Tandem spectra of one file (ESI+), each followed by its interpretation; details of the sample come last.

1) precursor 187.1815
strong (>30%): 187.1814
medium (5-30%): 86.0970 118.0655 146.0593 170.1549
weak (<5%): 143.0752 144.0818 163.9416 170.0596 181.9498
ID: Ion C10H23N2O+, likely [M+H]+ of C10H22N2O; structure open. This scan alone may not settle the call. (p = 0.88). Eluted at 1.3 min.
Peak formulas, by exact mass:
187.1814 = C10H23N2O+ (precursor)
170.1549 = C10H20NO+ (NH3 lost)
86.0970 = C5H12N+ (C5H11NO lost)

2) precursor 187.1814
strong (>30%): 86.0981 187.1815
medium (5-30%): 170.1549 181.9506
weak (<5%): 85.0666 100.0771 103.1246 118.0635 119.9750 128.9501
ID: The ion is C10H23N2O+. This scan alone may not settle the call. Eluted at 1.4 min.

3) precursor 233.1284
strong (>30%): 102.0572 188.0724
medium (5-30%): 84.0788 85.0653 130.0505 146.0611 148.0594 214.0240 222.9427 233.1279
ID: Ion C13H17N2O2+, likely [M+H]+ of C13H16N2O2; structure open. Some main peaks are unassigned, so the spectrum may be mixed. Eluted at 1.3 min.

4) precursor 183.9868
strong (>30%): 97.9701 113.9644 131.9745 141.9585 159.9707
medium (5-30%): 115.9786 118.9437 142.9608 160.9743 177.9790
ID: Likely inorganic or metal-containing ion. (p = 0.80). Eluted at 1.3 min.

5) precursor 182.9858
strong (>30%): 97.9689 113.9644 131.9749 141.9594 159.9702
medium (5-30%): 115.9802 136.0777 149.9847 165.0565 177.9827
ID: Likely inorganic or metal-containing ion. (p = 0.80). Eluted at 1.0 min.

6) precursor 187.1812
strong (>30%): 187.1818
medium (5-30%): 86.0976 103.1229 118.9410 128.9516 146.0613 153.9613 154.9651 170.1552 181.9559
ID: Ion C10H23N2O+, likely [M+H]+ of C10H22N2O; structure open. Eluted at 0.9 min.

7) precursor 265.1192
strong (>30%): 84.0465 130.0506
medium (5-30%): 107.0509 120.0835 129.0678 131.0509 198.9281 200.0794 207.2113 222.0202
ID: [M+H]+ of C13H16N2O4; best candidate, uncertain: Phenylacetylglutamine, NC(=O)CCC(NC(=O)Cc1ccccc1)C(=O)O. Some main peaks are unassigned, so the spectrum may be mixed. Eluted at 1.4 min.

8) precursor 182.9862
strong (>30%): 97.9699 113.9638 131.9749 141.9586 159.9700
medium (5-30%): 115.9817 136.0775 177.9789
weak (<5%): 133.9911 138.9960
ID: Likely inorganic or metal-containing ion. (p = 0.80). Eluted at 1.0 min.

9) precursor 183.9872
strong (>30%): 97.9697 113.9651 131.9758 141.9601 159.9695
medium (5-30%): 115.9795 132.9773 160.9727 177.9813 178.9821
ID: Likely inorganic or metal-containing ion. (p = 0.80). Eluted at 1.4 min.

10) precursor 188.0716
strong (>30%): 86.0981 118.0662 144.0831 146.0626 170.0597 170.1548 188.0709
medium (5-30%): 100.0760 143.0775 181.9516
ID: The ion is C11H10NO2+. Eluted at 1.0 min.

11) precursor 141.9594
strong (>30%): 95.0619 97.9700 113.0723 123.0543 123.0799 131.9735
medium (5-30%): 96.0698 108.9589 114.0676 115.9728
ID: Neutral losses: CO2 to 97.9700. No confident formula. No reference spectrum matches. Eluted at 0.9 min.

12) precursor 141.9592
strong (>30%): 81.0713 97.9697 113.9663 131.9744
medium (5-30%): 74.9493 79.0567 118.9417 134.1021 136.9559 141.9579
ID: Likely inorganic or metal-containing ion. (p = 0.80). Eluted at 1.1 min.

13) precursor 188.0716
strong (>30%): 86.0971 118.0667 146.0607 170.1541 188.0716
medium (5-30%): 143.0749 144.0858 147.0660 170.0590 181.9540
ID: The ion is C11H10NO2+. Eluted at 1.0 min.

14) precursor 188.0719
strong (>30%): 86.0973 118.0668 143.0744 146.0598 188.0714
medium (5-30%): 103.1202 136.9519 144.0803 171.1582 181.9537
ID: Ion formula probably C11H10NO2+. Eluted at 1.0 min.

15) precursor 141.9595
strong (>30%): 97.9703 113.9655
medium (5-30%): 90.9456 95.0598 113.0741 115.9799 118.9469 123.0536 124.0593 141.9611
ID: Likely inorganic or metal-containing ion. (p = 0.80). Eluted at 0.9 min.

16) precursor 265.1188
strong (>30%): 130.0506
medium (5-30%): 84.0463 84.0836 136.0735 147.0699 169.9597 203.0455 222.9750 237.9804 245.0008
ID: [M+H]+ of C13H16N2O4; best candidate, uncertain: Phenylacetylglutamine, NC(=O)CCC(NC(=O)Cc1ccccc1)C(=O)O. Eluted at 1.5 min.

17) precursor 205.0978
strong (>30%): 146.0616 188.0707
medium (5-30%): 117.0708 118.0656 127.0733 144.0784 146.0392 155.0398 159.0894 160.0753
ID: [M+H]+ of C11H12N2O2, probably Tryptophan, NC(Cc1c[nH]c2ccccc12)C(=O)O. Likely class: Indoles and derivatives. This scan alone may not settle the call. (p = 0.79). Eluted at 1.4 min.
Ranked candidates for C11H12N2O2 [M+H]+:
Tryptophan, NC(Cc1c[nH]c2ccccc12)C(=O)O: 79%
none of these: 21%
Peak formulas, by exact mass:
188.0707 = C11H10NO2+ (NH3 lost)
146.0616 = C9H8NO+ (C2H5NO lost)
118.0656 = C8H8N+ (C3H5NO2 lost)
117.0708 = C9H9+ (C2H4N2O2 lost)

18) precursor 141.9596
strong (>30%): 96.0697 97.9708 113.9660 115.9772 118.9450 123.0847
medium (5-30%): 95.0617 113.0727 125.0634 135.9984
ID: Likely inorganic or metal-containing ion. This scan alone may not settle the call. (p = 0.77). Eluted at 0.9 min.

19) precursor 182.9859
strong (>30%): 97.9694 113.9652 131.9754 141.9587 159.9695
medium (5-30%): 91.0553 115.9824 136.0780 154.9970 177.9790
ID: Likely inorganic or metal-containing ion. (p = 0.80). Eluted at 1.0 min.

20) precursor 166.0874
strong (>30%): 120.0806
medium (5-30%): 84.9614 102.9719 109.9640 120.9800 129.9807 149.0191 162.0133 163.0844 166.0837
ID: Ion C9H12NO2+, likely [M+H]+ of C9H11NO2; structure open. This scan alone may not settle the call. (p = 0.87). Eluted at 1.1 min.
Peak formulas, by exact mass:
120.0806 = C8H10N+ (CH2O2 lost)

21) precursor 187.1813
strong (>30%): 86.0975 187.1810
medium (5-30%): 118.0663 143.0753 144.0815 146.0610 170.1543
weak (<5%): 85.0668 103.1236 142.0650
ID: Ion C10H23N2O+, likely [M+H]+ of C10H22N2O; structure open. This scan alone may not settle the call. (p = 0.89). Eluted at 1.2 min.
Peak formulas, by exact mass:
187.1810 = C10H23N2O+ (precursor)
170.1543 = C10H20NO+ (NH3 lost)
103.1236 = C5H15N2+ (C5H8O lost)
86.0975 = C5H12N+ (C5H11NO lost)

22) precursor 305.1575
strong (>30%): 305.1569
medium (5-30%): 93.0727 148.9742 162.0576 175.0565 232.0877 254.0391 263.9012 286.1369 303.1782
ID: Ion formula probably C12H26NaO7+. This ion alone may not settle the call. Eluted at 1.3 min.

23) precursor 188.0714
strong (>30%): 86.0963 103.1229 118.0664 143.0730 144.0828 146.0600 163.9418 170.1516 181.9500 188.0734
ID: The ion is C11H10NO2+. Eluted at 1.0 min.

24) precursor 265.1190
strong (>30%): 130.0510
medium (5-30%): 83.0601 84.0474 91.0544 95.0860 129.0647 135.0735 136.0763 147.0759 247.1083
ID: [M+H]+ of C13H16N2O4; best candidate, uncertain: Phenylacetylglutamine, NC(=O)CCC(NC(=O)Cc1ccccc1)C(=O)O. Likely class: Carboxylic acids and derivatives. This scan alone may not settle the call. (p = 0.54). Eluted at 1.5 min.
Ranked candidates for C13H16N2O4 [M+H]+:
Phenylacetylglutamine, NC(=O)CCC(NC(=O)Cc1ccccc1)C(=O)O: 54%
none of these: 46%
Peak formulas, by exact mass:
247.1083 = C13H15N2O3+ (H2O lost)
136.0763 = C8H10NO+ (C5H7NO3 lost)
130.0510 = C5H8NO3+ (C8H9NO lost)
95.0860 = C7H11+ (C6H6N2O4 lost)
91.0544 = C7H7+ (C6H10N2O4 lost)
83.0601 = C4H7N2+ (C9H10O4 lost)

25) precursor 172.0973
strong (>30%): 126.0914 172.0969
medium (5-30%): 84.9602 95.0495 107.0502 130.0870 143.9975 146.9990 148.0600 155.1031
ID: Ion C8H14NO3+, likely [M+H]+ of C8H13NO3; structure open. (p = 0.87). Eluted at 1.3 min.
Ranked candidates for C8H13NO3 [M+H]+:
Levetiracetam acid, CCC(C(=O)O)N1CCCC1=O: 30%
none of these: 70%
Peak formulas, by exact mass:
172.0969 = C8H14NO3+ (precursor)
130.0870 = C6H12NO2+ (C2H2O lost)
126.0914 = C7H12NO+ (CH2O2 lost)
107.0502 = C7H7O+ (CH7NO2 lost)
95.0495 = C6H7O+ (C2H7NO2 lost)

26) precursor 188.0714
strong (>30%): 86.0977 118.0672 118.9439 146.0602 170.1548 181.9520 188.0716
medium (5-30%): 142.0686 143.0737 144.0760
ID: Ion formula probably C11H10NO2+. Eluted at 0.9 min.

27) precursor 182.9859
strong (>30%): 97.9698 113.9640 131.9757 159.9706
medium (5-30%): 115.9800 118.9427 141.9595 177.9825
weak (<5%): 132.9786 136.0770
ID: Likely inorganic or metal-containing ion. (p = 0.80). Eluted at 1.5 min.

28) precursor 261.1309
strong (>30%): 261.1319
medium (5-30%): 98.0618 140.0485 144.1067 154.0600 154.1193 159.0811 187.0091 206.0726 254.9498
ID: Ion formula probably C10H22NaO6+. This ion alone may not settle the call. Eluted at 1.4 min.

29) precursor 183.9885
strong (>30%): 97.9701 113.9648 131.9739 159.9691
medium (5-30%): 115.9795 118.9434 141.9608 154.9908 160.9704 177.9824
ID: Likely inorganic or metal-containing ion. (p = 0.80). Eluted at 1.4 min.

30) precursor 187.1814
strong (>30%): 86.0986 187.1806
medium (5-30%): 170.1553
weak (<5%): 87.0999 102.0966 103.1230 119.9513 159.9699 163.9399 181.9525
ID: The ion is C10H23N2O+. This scan alone may not settle the call. Eluted at 1.4 min.

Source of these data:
Organism: Homo sapiens
Mass spectrometer: maXis
Preparation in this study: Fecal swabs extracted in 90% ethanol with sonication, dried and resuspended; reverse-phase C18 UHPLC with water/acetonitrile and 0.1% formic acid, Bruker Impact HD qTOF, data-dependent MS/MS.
Extract: 90% ethanol
Material: feces (swab extract)
Dataset: AMG 500 09202016
